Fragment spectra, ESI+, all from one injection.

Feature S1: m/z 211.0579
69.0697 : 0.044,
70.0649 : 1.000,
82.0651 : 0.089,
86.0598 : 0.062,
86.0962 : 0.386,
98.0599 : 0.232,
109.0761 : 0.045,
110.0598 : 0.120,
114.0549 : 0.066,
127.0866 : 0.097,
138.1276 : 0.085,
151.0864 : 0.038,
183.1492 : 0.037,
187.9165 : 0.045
Unassigned. Retention 2.1 min.

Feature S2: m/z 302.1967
62.0602 : 0.060 = C2H8NO+,
81.0702 : 0.104 = C6H9+,
84.0811 : 0.072 = C5H10N+,
102.0918 : 1.000 = C5H12NO+,
123.1175 : 0.260 = C9H15+ (C6H13NO5 lost),
128.1078 : 0.040 = C7H14NO+ (C8H14O4 lost),
302.1991 : 0.046 = C15H28NO5+ (precursor)
Tentatively CC1(C)CC(OC(=O)CCC(=O)O)CC(C)(C)N1CCO (C15H27NO5, [M+H]+). Confidence 0.64. Retention 2.1 min.
Ranked candidates for C15H27NO5 [M+H]+: CC1(C)CC(OC(=O)CCC(=O)O)CC(C)(C)N1CCO (0.64) | CC1(C)CC(O)CC(C)(C)N1CCOC(=O)CCC(=O)O (0.05) | CCON1C(C)(C)CC(OC(=O)CCC(=O)O)CC1(C)C (0.04) | CC(O)N1C(C)(C)CC(OC(=O)CCC(=O)O)CC1(C)C (0.03) | none of these (0.24)

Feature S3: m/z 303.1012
84.0805 : 0.090 = C5H10N+,
90.0369 : 0.194 = C3H8NS+,
98.0598 : 1.000 = C5H8NO+,
102.0912 : 0.413 = C5H12NO+,
103.0946 : 0.256,
118.0320 : 0.388 = C4H8NOS+ (C8H11NO4 lost),
123.1168 : 0.090 = C9H15+ (C3H4N2O5S lost),
124.1204 : 0.104,
130.0655 : 0.122 = C9H8N+ (C3H11NO5S lost),
136.0426 : 0.143 = C4H10NO2S+ (C8H9NO3 lost),
144.0656 : 0.981 = C6H10NO3+ (C6H9NO2S lost),
144.0806 : 0.290 = C10H10N+ (C2H9NO5S lost),
160.0427 : 0.198 = C6H10NO2S+ (C6H9NO3 lost),
170.0604 : 0.150 = C11H8NO+ (CH11NO4S lost)
Tentative composition C12H19N2O5S+. Class: Carboxylic acids and derivatives. Confidence 0.77. Retention 2.1 min.

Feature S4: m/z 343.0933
70.0651 : 0.035,
200.0352 : 1.000 = C6H11NNaO3S+ (C6H9NO3 lost),
255.0775 : 0.054 = C9H16N2NaO3S+ (C3H4O3 lost),
256.0616 : 0.206 = C9H15NNaO4S+ (C3H5NO2 lost),
301.0834 : 0.078 = C10H18N2NaO5S+ (C2H2O lost),
343.0934 : 0.346 = C12H20N2NaO6S+ (precursor)
Tentative composition C12H20N2NaO6S+. Another ion of the same compound would help confirm this. Confidence 0.84. Retention 2.2 min.

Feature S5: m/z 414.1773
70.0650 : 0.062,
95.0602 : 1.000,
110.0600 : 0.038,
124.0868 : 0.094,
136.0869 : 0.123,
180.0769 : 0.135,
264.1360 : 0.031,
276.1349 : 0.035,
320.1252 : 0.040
Formula candidates: C20H24N5O5+ 0.53. Top candidate: [M+H]+ of C20H23N5O5. If C20H24N5O5+: assigned ions: 180.0769 C8H10N3O2+, 136.0869 C7H10N3+, 124.0868 C6H10N3+, 95.0602 C5H7N2+, 70.0650 C4H8N+. Retention 2.2 min.

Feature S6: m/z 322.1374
90.0368 : 0.083,
98.0597 : 0.713 = C5H8NO+,
99.0631 : 0.403,
118.0318 : 0.162,
134.0961 : 0.143 = C9H12N+ (C4H9N2NaO5 lost),
144.0654 : 1.000 = C6H10NO3+ (C7H11N2NaO2 lost),
145.0687 : 0.765,
151.0840 : 0.362 = C6H12N2NaO+ (C7H9NO4 lost),
160.0424 : 0.116,
161.0456 : 0.086,
174.0581 : 0.092,
175.0612 : 0.145,
234.1215 : 0.083 = C10H17N3NaO2+ (C3H4O3 lost),
322.1377 : 0.141 = C13H21N3NaO5+ (precursor)
Ion C13H21N3NaO5+, likely [M+Na]+ of C13H21N3O5; structure open. Class: Carboxylic acids and derivatives. A better scan would help confirm this. Confidence 0.90. Retention 2.2 min.

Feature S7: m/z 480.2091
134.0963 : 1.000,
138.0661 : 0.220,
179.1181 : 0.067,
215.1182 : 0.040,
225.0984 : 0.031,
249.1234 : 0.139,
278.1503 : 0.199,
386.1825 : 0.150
By mass alone: 138.0661 C6H8N3O+, 134.0963 C9H12N+. Formula candidates: C21H30N5O8+ 0.22. Retention 2.2 min.

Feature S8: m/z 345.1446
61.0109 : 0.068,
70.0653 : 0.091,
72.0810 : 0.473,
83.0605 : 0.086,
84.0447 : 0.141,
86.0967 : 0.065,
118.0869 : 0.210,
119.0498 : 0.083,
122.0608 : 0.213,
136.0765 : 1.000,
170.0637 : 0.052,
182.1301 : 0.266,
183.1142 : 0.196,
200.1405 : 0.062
Tentative composition C18H21N2O5+. This spectrum alone may not be enough to confirm it. Retention 2.2 min.

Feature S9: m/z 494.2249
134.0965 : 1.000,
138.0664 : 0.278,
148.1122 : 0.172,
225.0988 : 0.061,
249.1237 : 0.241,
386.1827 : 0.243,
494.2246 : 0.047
By mass alone: 148.1122 C10H14N+, 138.0664 C6H8N3O+, 134.0965 C9H12N+. Formula candidates: C22H32N5O8+ 0.16. Retention 2.2 min.

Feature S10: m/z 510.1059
84.0446 : 0.071 = C4H6NO+,
97.0288 : 0.477 = C5H5O2+,
102.0553 : 0.058 = C4H8NO2+,
120.0660 : 0.095 = C4H10NO3+,
120.0813 : 0.051 = C8H10N+,
136.0626 : 1.000,
145.0328 : 0.112,
150.0591 : 0.076,
217.0985 : 0.049 = C10H18O3P+,
241.0841 : 0.049,
298.1002 : 0.112,
310.1790 : 0.057,
343.1361 : 0.065,
361.1470 : 0.051
Ion C16H25N5O10PS+, likely [M+H]+ of C16H24N5O10PS; structure open. Class: Purine nucleotides. Confidence 0.78. Retention 2.2 min.
Ranked candidates for C16H24N5O10PS [M+H]+: CSCC1OC(n2cnc3c(=N)n(C4OC(COP(=O)(O)O)C(O)C4O)cnc32)C(O)C1O (in silico) (0.11) | none of these (0.89)

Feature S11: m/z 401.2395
69.0696 : 0.075 = C5H9+,
70.0650 : 0.109 = C4H8N+,
72.0806 : 0.104 = C4H10N+,
84.0441 : 0.114 = C4H6NO+,
84.0805 : 0.215 = C5H10N+,
86.0962 : 1.000 = C5H12N+,
102.0546 : 0.106 = C4H8NO2+,
126.0912 : 0.274 = C7H12NO+,
127.0947 : 0.151,
155.0815 : 0.139 = C7H11N2O2+,
173.0922 : 0.460 = C7H13N2O3+,
189.1235 : 0.098 = C8H17N2O3+,
201.0870 : 0.224 = C8H13N2O4+,
203.1389 : 0.256 = C9H19N2O3+ (C9H14N2O3 lost)
Tentative composition C18H33N4O6+. Confidence 0.66. Retention 2.2 min.

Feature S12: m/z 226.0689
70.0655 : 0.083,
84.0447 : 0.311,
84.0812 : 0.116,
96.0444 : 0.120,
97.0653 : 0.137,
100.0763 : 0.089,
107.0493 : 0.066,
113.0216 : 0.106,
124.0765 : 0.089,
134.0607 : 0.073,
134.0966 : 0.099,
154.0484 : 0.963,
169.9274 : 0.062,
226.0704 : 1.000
By mass alone: 96.0444 C5H6NO+, 84.0812 C5H10N+, 84.0447 C4H6NO+, 70.0655 C4H8N+. Possible markers: 84.0447 (glutamate or glutamine fragment). Retention 2.2 min.

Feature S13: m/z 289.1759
60.0806 : 0.379 = C3H10N+,
84.0442 : 0.126 = C4H6NO+,
128.0341 : 1.000 = C5H6NO3+ (C8H19NO2 lost),
143.1180 : 0.096 = C7H15N2O+ (C6H10O4 lost),
170.0815 : 0.049 = C8H12NO3+ (C5H13NO2 lost)
Tentative composition C13H25N2O5+. Confidence 0.57. Retention 2.3 min.

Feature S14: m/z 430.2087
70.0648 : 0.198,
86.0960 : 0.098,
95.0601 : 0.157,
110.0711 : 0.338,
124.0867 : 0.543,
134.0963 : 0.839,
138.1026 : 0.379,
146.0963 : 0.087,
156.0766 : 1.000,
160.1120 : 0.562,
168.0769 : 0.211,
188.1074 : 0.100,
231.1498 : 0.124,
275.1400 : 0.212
By mass alone: 168.0769 C7H10N3O2+, 160.1120 C11H14N+, 156.0766 C6H10N3O2+, 146.0963 C10H12N+, 138.1026 C7H12N3+, 134.0963 C9H12N+, 124.0867 C6H10N3+, 110.0711 C5H8N3+, 95.0601 C5H7N2+, 86.0960 C5H12N+, 70.0648 C4H8N+. Possible markers: 110.0711 (histidine immonium), 70.0648 (proline immonium). Retention 2.3 min.

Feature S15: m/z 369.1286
70.0649 : 0.120 = C4H8N+,
110.0599 : 0.182 = C6H8NO+,
120.0804 : 0.059 = C8H10N+,
134.0972 : 0.054 = C9H12N+,
148.0756 : 1.000 = C9H10NO+,
176.0708 : 0.367 = C10H10NO2+ (C6H11NO6 lost),
194.0812 : 0.649 = C10H12NO3+ (C6H9NO5 lost),
208.0589 : 0.082,
222.0769 : 0.126,
226.0689 : 0.147,
277.1189 : 0.168,
298.0907 : 0.574 = C13H16NO7+ (C3H5NO lost),
323.1237 : 0.110 = C15H19N2O6+ (CH2O2 lost),
369.1274 : 0.262 = C16H21N2O8+ (precursor)
Tentative composition C16H21N2O8+. Confidence 0.51. Retention 2.3 min.

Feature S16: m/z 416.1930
95.0604 : 0.154 = C5H7N2+,
110.0713 : 0.306 = C5H8N3+,
112.0869 : 0.091 = C5H10N3+,
124.0869 : 1.000 = C6H10N3+,
134.0964 : 0.844 = C9H12N+,
136.0870 : 0.106 = C7H10N3+,
146.0965 : 0.250 = C10H12N+,
148.1122 : 0.155 = C10H14N+,
156.0767 : 0.690 = C6H10N3O2+,
168.0769 : 0.161 = C7H10N3O2+,
215.1181 : 0.108 = C13H15N2O+,
249.1235 : 0.063 = C13H17N2O3+ (C7H9N3O2 lost),
261.1234 : 0.098 = C14H17N2O3+ (C6H9N3O2 lost),
416.1926 : 0.052 = C20H26N5O5+ (precursor)
Ion C20H26N5O5+, likely [M+H]+ of C20H25N5O5; structure open. Class: Carboxylic acids and derivatives. Confidence 0.73. Retention 2.4 min.

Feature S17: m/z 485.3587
70.0650 : 0.091 = C4H8N+,
102.0911 : 1.000 = C5H12NO+,
123.1170 : 0.084 = C9H15+,
128.1069 : 0.054 = C7H14NO+,
137.8814 : 0.033,
184.1693 : 0.056 = C11H22NO+,
192.0667 : 0.034,
206.0812 : 0.121 = C11H12NO3+,
213.1228 : 0.035,
224.0923 : 0.129 = C11H14NO4+,
248.0886 : 0.042,
302.1979 : 0.116,
312.1086 : 0.070,
485.3589 : 0.243 = C26H49N2O6+ (precursor)
Tentatively CC1(C)CC(OC(=O)CCC(=O)OC2CC(C)(C)N(CCO)C(C)(C)C2)CC(C)(C)N1CCO (C26H48N2O6, [M+H]+). Confidence 0.69. Retention 2.4 min.
Ranked candidates for C26H48N2O6 [M+H]+: CC1(C)CC(OC(=O)CCC(=O)OC2CC(C)(C)N(CCO)C(C)(C)C2)CC(C)(C)N1CCO (0.69) | CCON1C(C)(C)CC(OC(=O)CCC(=O)OC2CC(C)(C)N(OCC)C(C)(C)C2)CC1(C)C (0.04) | none of these (0.27)

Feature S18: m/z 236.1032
80.0498 : 0.087 = C5H6N+ (C6H8N2O3 lost),
107.0609 : 0.168 = C6H7N2+ (C5H7NO3 lost),
109.0765 : 1.000 = C6H9N2+ (C5H5NO3 lost),
125.0716 : 0.445 = C6H9N2O+ (C5H5NO2 lost),
150.0783 : 0.115 = C8H10N2O+•,
162.0788 : 0.047,
162.1033 : 0.067,
190.0986 : 0.157,
236.1043 : 0.145 = C11H14N3O3+ (precursor)
Ion C11H14N3O3+, likely [M+H]+ of C11H13N3O3; structure open. Confidence 0.75. Retention 2.4 min.
Ranked candidates for C11H13N3O3 [M+H]+: Cc1cnc(CN2C(=O)CCC2C(=O)O)cn1 (in silico) (0.14) | Cc1nccnc1CN1C(=O)CCC1C(=O)O (in silico) (0.03) | none of these (0.83)

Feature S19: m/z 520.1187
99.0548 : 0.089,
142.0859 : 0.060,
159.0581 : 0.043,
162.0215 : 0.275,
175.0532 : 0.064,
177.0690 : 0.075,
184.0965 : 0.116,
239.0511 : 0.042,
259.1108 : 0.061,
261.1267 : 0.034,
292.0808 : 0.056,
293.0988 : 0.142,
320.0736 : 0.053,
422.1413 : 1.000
Neutral losses: H3PO4 to 422.1413. By mass alone: 142.0859 C7H12NO2+, 99.0548 C4H7N2O+. Retention 2.4 min.

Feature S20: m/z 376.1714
72.0440 : 0.110 = C3H6NO+,
84.0441 : 0.292 = C4H6NO+,
86.0961 : 0.205 = C5H12N+,
100.0390 : 0.248 = C4H6NO2+,
102.0546 : 0.423 = C4H8NO2+,
102.0911 : 0.350 = C5H12NO+,
130.0496 : 0.270 = C5H8NO3+,
132.1017 : 0.124 = C6H14NO2+,
140.0706 : 0.115 = C7H10NO2+,
148.0967 : 1.000 = C6H14NO3+,
168.0658 : 0.178 = C8H10NO3+,
170.0812 : 0.481 = C8H12NO3+,
214.1074 : 0.093 = C10H16NO4+ (C5H10N2O4 lost),
277.1404 : 0.116
Ion C15H26N3O8+, likely [M+H]+ of C15H25N3O8; structure open. Confidence 0.78. Retention 2.4 min.

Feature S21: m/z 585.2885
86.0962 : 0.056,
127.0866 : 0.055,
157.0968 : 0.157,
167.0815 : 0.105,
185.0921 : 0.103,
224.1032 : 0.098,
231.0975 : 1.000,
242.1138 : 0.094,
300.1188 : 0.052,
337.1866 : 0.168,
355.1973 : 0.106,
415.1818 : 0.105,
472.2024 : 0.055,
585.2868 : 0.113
By mass alone: 167.0815 C8H11N2O2+, 157.0968 C7H13N2O2+, 127.0866 C6H11N2O+, 86.0962 C5H12N+. Retention 2.4 min.

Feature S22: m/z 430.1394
75.0263 : 0.077 = C3H7S+,
97.0284 : 0.178 = C5H5O2+,
136.0618 : 1.000 = C5H6N5+,
145.0319 : 0.210 = C6H9O2S+,
163.0424 : 0.220 = C6H11O3S+,
298.0975 : 0.047
Ion C16H24N5O7S+, likely [M+H]+ of C16H23N5O7S; structure open. Class: 5'-deoxyribonucleosides. Confidence 0.89. Retention 2.4 min.
Ranked candidates for C16H23N5O7S [M+H]+: CSCC1OC(n2cnc3c(NC4OC(CO)C(O)C4O)ncnc32)C(O)C1O (in silico) (0.20) | none of these (0.80)

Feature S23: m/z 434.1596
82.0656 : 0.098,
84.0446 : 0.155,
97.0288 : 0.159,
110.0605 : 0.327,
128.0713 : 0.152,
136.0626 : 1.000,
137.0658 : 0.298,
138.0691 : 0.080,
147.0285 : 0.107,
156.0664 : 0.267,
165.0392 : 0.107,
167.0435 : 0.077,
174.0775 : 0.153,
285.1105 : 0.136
By mass alone: 174.0775 C8H8N5+, 147.0285 C5H7O5+, 97.0288 C5H5O2+, 84.0446 C4H6NO+. Possible markers: 84.0446 (glutamate or glutamine fragment). Retention 2.4 min.

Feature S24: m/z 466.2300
70.0649 : 0.175 = C4H8N+,
72.0805 : 0.578 = C4H10N+,
85.0393 : 0.168 = C3H5N2O+,
87.0550 : 0.299 = C3H7N2O+,
136.0757 : 0.293 = C8H10NO+,
143.1180 : 1.000 = C7H15N2O+,
171.1129 : 0.292 = C8H15N2O2+,
182.0813 : 0.219 = C9H12NO3+,
216.0654 : 0.259 = C12H10NO3+,
237.0881 : 0.248,
262.0714 : 0.410 = C13H12NO5+,
279.0983 : 0.344,
285.1561 : 0.161 = C12H21N4O4+ (C9H11NO3 lost),
296.1248 : 0.471 = C15H20O6+•
Ion C21H32N5O7+, likely [M+H]+ of C21H31N5O7; structure open. Class: Polypeptides. Confidence 0.87. Retention 2.4 min.
Ranked candidates for C21H31N5O7 [M+H]+: CC(C)CC(NC(=O)CN)C(=O)NC(CC(N)=O)C(=O)NC(Cc1ccc(O)cc1)C(=O)O (in silico) (0.17) | CCC(C)C(NC(=O)CN)C(=O)NC(CC(N)=O)C(=O)NC(Cc1ccc(O)cc1)C(=O)O (in silico) (0.03) | none of these (0.80)

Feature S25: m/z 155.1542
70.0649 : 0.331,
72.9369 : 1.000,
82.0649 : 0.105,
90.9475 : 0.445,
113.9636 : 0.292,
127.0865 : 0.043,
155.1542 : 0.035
Tentative composition C9H19N2+. May be an in-source fragment. Much of the strong signal is not assigned to this ion. Retention 2.4 min.

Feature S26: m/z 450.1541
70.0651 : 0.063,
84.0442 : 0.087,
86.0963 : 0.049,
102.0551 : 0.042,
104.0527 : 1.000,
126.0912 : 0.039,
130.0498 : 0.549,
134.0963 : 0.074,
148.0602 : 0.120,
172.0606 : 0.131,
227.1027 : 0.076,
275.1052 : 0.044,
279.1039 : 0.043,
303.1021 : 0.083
By mass alone: 172.0606 C7H10NO4+, 148.0602 C5H10NO4+, 134.0963 C9H12N+, 130.0498 C5H8NO3+, 84.0442 C4H6NO+, 70.0651 C4H8N+. Formula candidates: C17H28N3O9S+ 0.42. Retention 2.5 min.

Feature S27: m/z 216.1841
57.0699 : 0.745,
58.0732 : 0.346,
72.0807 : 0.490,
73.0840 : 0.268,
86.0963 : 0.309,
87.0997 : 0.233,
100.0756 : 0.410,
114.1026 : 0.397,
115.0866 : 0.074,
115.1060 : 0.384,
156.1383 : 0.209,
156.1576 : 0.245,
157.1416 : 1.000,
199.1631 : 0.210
By mass alone: 156.1383 C9H18NO+. Retention 2.5 min.

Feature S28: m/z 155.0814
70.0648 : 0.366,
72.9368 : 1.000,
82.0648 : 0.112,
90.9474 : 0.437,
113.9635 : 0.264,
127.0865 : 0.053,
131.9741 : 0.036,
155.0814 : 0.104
Tentative composition C7H11N2O2+. Much of the strong signal is not assigned to this ion. Retention 2.5 min.

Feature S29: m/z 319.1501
58.0651 : 0.488 = C3H8N+,
74.0600 : 0.057 = C3H8NO+,
84.0443 : 0.319 = C4H6NO+,
86.0599 : 0.038,
86.0963 : 0.054 = C5H12N+,
102.0549 : 0.205 = C4H8NO2+,
102.0913 : 0.326 = C5H12NO+,
114.0550 : 0.036,
130.0498 : 1.000 = C5H8NO3+ (C8H15NO4 lost),
140.0707 : 0.055 = C7H10NO2+ (C6H13NO5 lost),
148.0969 : 0.338 = C6H14NO3+ (C7H9NO4 lost),
168.0657 : 0.112 = C8H10NO3+ (C5H13NO4 lost),
170.0814 : 0.183 = C8H12NO3+ (C5H11NO4 lost),
229.1186 : 0.063 = C10H17N2O4+ (C3H6O3 lost)
Ion C13H23N2O7+, likely [M+H]+ of C13H22N2O7; structure open. Confidence 0.88. Retention 2.5 min.

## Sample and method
Organism or sample type: Amycolatopsis japonicum
Acquired on: Orbitrap ID-X
Preparation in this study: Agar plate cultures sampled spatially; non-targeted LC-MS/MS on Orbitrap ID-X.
Setting: agar plate
Genotype: EDDS gene deletion mutant
Study: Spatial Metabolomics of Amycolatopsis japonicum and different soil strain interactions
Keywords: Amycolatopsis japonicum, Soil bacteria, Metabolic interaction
